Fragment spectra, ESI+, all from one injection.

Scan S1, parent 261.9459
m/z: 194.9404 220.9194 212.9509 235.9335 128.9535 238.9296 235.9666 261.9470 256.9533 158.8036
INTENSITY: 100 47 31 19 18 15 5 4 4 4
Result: Likely inorganic or metal-containing ion. Confidence 0.80. Observed at 1209 s. CE 35.

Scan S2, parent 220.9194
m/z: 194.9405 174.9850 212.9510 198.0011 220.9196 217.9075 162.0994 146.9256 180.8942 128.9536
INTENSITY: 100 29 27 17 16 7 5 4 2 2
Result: Likely inorganic or metal-containing ion. Confidence 0.80. Observed at 1197 s. CE 35.

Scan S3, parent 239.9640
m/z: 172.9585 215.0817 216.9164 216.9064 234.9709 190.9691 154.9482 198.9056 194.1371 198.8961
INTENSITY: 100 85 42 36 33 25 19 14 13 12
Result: Likely inorganic or metal-containing ion. Confidence 0.80. Observed at 1209 s. CE 35.

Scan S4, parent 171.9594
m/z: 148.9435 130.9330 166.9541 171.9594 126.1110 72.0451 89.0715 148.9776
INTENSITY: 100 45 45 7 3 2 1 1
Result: Likely inorganic or metal-containing ion. Confidence 0.80. Observed at 1203 s. CE 35.

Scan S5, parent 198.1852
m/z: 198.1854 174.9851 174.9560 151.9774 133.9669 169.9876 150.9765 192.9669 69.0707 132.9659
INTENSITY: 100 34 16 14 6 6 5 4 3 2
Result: Likely inorganic or metal-containing ion. Confidence 0.80. The spectrum may be mixed. Observed at 1205 s. CE 35.

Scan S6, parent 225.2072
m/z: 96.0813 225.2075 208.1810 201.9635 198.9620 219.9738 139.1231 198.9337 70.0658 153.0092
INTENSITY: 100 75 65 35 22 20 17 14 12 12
ion: [C6H10N+] [precursor] [C12H22N3+] - - - [C8H15N2+] - [C4H8N+] -
Result: Ion formula probably C12H25N4+. This spectrum alone may not be enough to confirm it. Confidence 0.80. Observed at 1182 s. CE 35.
Chance of each structure for C12H24N4 [M+H]+: 0.17 CC1CC2NC(C)NC3NC(C)CC(N1)C23; 0.11 5,12-dimethyl-1,4,8,11-tetrazacyclotetradeca-4,11-diene, CC1=NCCNCCC(C)=NCCNCC1; 0.04 CC1CC2NC(C)CC3NC(C)CC(N1)N32; 0.68 something else

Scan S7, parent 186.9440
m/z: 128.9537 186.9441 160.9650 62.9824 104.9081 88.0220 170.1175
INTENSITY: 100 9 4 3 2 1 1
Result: Likely inorganic or metal-containing ion. Confidence 0.80. Observed at 1186 s. CE 35.

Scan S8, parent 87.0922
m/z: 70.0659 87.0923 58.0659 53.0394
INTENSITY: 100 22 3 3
ion: [C4H8N+] [precursor] - -
Result: Likely formula C4H10N2 ([M+H]+, ion C4H11N2+). Confidence 0.87. Observed at 1207 s. CE 35.

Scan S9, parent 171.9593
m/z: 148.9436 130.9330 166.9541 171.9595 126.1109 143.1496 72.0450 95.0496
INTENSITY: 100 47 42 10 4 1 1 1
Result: Likely inorganic or metal-containing ion. Confidence 0.80. Observed at 1191 s. CE 35.

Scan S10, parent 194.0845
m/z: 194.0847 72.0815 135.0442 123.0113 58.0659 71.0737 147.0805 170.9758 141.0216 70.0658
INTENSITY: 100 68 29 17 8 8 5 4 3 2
ion: [precursor] [C4H10N+] - [C3H7O3S+] [C3H8N+] - - - - -
Result: Ion formula probably C7H16NO3S+. Confidence 0.77. Observed at 1206 s. CE 35.

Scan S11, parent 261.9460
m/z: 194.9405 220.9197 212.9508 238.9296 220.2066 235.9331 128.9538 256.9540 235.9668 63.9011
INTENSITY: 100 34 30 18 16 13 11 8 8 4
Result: Likely inorganic or metal-containing ion. Confidence 0.80. Observed at 1184 s. CE 35.

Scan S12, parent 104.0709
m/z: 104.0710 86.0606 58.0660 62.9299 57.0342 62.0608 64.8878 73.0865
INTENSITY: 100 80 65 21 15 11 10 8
ion: [precursor] [C4H8NO+] [C3H8N+] - [C3H5O+] [C2H8NO+] - -
Result: Tentatively 3-aminoisobutanoic acid, CC(CN)C(=O)O or a related isomer (C4H9NO2, [M+H]+). Confidence 0.55. Observed at 1184 s. CE 35.
Chance of each structure for C4H9NO2 [M+H]+: 0.34 3-aminoisobutanoic acid, CC(CN)C(=O)O; 0.66 something else

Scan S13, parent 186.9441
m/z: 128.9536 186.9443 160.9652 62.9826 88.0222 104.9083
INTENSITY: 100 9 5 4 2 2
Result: Likely inorganic or metal-containing ion. Confidence 0.80. Observed at 1210 s. CE 35.

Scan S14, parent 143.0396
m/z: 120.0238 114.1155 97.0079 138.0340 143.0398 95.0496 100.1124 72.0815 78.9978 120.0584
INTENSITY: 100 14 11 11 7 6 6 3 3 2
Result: Fragments with one fitting formula: 95.0496 C6H7O+. Observed at 1192 s. CE 35.

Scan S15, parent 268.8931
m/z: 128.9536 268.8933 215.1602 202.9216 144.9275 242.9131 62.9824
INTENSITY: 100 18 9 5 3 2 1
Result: Likely inorganic or metal-containing ion. Confidence 0.80. Observed at 1186 s. CE 35.

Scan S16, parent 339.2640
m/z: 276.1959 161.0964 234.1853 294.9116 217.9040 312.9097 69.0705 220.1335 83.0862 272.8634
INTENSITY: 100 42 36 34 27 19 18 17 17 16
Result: Tentative formulas, best first: C19H35N2O3+ 0.61. The first would be C19H34N2O3 as [M+H]+. Assuming C19H35N2O3+: peaks explained: 276.1959 C17H26NO2+, 234.1853 C15H24NO+, 161.0964 C11H13O+, 83.0862 C6H11+, 69.0705 C5H9+. Observed at 1182 s. CE 35.

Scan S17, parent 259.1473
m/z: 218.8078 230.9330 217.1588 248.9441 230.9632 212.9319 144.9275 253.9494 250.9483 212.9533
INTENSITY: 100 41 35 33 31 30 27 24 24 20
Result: Likely inorganic or metal-containing ion. This scan alone may not settle the call. Confidence 0.78. Observed at 1200 s. CE 35.

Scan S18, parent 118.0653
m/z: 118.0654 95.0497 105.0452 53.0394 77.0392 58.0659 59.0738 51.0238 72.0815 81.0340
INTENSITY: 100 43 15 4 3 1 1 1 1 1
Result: Ion formula probably C8H8N+. Observed at 1200 s. CE 35.

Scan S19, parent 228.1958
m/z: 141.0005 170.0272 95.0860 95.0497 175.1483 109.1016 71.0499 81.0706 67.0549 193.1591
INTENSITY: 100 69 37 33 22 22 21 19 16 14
ion: - - [C7H11+] [C6H7O+] [C13H19+] [C8H13+] [C4H7O+] [C6H9+] [C5H7+] [C13H21O+]
Result: Composition C13H26NO2+; not identified further. Confidence 1.00. The spectrum may be mixed. Observed at 1202 s. CE 35.

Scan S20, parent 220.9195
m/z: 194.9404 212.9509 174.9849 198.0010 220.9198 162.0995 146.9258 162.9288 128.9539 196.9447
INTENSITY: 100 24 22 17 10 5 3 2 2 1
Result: Likely inorganic or metal-containing ion. Confidence 0.80. Observed at 1209 s. CE 35.

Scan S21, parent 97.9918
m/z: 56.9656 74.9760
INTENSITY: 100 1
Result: Likely inorganic or metal-containing ion. This scan alone may not settle the call. Confidence 0.78. Observed at 1211 s. CE 35.

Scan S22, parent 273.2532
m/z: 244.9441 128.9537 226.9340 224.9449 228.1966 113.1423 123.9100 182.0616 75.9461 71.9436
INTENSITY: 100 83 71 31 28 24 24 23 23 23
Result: Mass differences fit C2H7N to 228.1966. Observed at 1198 s. CE 35.

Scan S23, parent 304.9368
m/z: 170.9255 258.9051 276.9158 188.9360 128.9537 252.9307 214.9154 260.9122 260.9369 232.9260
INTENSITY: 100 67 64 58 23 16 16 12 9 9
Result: Likely inorganic or metal-containing ion. Confidence 0.80. Observed at 1203 s. CE 35.

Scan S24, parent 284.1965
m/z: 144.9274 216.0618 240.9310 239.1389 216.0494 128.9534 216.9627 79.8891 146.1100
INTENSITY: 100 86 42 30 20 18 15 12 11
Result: Likely inorganic or metal-containing ion. Confidence 0.80. Observed at 1194 s. CE 35.

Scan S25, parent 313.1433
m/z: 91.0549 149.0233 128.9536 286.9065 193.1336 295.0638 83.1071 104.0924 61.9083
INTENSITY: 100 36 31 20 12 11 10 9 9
ion: [C7H7+] [C8H5O3+] - - - - - - -
Result: Tentatively Benzyl butyl phthalate, CCCCOC(=O)c1ccccc1C(=O)OCc1ccccc1 or a related isomer (C19H20O4, [M+H]+). This scan alone may not settle the call. Confidence 0.62. Observed at 1194 s. CE 35.
Chance of each structure for C19H20O4 [M+H]+: 0.34 Benzyl butyl phthalate, CCCCOC(=O)c1ccccc1C(=O)OCc1ccccc1; 0.66 something else

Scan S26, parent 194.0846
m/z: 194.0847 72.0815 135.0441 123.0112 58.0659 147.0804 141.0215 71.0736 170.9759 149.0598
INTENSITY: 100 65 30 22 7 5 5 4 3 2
ion: [precursor] [C4H10N+] - [C3H7O3S+] [C3H8N+] - - - - -
Result: Ion formula probably C7H16NO3S+. Confidence 0.77. Observed at 1180 s. CE 35.

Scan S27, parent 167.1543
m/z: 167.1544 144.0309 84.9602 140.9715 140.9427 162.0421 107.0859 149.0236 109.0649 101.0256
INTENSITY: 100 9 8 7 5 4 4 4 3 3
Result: Ion formula probably C10H19N2+. This spectrum alone may not be enough to confirm it. The spectrum may be mixed. Observed at 1184 s. CE 35.

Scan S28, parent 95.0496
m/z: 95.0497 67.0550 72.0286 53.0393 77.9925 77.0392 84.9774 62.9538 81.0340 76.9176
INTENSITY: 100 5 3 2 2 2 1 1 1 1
ion: [precursor] [C5H7+] - [C4H5+] - [C6H5+] - - [C5H5O+] -
Result: Ion formula probably C6H7O+. Confidence 0.68. Observed at 1210 s. CE 35.

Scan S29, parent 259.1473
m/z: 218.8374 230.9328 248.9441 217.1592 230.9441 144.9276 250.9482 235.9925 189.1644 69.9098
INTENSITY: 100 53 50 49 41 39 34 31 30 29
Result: Likely inorganic or metal-containing ion. This scan alone may not settle the call. Confidence 0.78. Observed at 1188 s. CE 35.

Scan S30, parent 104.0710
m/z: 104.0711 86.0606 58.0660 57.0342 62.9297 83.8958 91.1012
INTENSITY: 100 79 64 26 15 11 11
ion: [precursor] [C4H8NO+] [C3H8N+] [C3H5O+] - - -
Result: Likely 3-aminoisobutanoic acid, CC(CN)C(=O)O (C4H9NO2, [M+H]+). Confidence 0.78. Observed at 1195 s. CE 35.
Chance of each structure for C4H9NO2 [M+H]+: 0.78 3-aminoisobutanoic acid, CC(CN)C(=O)O; 0.22 something else

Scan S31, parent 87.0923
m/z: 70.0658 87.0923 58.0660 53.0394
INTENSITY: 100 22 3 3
ion: [C4H8N+] [precursor] - -
Result: Likely formula C4H10N2 ([M+H]+, ion C4H11N2+). Confidence 0.85. Observed at 1185 s. CE 35.
Chance of each structure for C4H10N2 [M+H]+: 0.11 2-methylprop-1-ene-1,1-diamine, CC(C)=C(N)N; 0.04 1-imino-2-methylpropan-2-amine, CC(C)(N)C=N; 0.04 but-3-ene-1,1-diamine, C=CCC(N)N; 0.04 2-(methylideneamino)propan-2-amine, C=NC(C)(C)N; 0.03 pyrrolidin-3-amine, NC1CCNC1; 0.74 something else

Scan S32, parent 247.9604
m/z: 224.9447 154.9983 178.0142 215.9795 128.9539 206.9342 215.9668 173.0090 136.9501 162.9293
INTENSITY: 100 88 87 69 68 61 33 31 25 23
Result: Likely inorganic or metal-containing ion. Confidence 0.80. The spectrum may be mixed. Observed at 1208 s. CE 35.

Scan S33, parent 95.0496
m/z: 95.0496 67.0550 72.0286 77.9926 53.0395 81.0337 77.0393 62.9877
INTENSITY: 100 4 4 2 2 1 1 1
ion: [precursor] [C5H7+] - - [C4H5+] [C5H5O+] [C6H5+] -
Result: Ion formula probably C6H7O+. Confidence 0.68. Observed at 1187 s. CE 35.

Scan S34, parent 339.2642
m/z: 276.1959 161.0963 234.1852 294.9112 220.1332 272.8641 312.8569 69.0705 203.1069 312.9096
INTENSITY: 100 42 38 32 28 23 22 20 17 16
ion: [C17H26NO2+] [C11H13O+] [C15H24NO+] - - - - [C5H9+] - -
Result: Ion formula probably C19H35N2O3+. This scan alone may not settle the call. Confidence 0.77. Observed at 1193 s. CE 35.

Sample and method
Instrument: Q Exactive
Dose: 90 nM
Latitude and longitude as deposited: 48.15 N, 123.01 W
Material: marine particulate matter on filter
Treatment: 13C7,15N-labelled homarine
Method: HILIC positive mode DDA
Time: 24 hours
Setting: Puget Sound seawater, 8 m depth, summer
Title: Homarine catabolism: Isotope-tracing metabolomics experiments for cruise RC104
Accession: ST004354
